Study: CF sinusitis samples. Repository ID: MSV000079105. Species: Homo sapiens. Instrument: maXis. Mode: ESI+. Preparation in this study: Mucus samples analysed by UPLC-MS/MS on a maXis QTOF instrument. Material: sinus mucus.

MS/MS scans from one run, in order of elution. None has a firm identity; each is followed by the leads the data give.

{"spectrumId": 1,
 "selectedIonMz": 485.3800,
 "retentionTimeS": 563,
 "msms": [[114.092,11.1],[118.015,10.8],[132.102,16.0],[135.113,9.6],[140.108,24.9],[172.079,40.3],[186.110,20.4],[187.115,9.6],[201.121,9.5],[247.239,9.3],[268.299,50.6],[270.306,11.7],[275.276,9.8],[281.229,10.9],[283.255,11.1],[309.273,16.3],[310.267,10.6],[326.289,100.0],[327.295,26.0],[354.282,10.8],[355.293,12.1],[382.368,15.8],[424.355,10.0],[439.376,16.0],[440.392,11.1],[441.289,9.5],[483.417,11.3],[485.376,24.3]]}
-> No confident formula. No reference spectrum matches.

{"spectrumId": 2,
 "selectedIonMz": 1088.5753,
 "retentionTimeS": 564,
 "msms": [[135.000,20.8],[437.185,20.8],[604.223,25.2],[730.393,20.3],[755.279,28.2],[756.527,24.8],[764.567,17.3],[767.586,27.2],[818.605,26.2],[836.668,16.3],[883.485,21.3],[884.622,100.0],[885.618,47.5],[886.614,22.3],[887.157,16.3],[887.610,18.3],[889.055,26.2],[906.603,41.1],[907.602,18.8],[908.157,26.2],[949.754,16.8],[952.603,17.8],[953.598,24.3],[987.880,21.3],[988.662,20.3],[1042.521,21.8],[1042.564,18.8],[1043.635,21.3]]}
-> Neutral losses: CH2O2 to 1042.564. No confident formula. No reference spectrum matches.

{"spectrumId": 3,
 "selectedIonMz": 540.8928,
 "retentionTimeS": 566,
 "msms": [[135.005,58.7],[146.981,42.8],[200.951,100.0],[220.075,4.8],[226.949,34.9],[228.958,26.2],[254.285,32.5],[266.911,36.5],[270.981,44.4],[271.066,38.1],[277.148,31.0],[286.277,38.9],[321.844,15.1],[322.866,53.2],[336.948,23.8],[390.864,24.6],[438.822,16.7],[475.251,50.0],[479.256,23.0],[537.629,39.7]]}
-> Reads as inorganic or metal-containing ion.
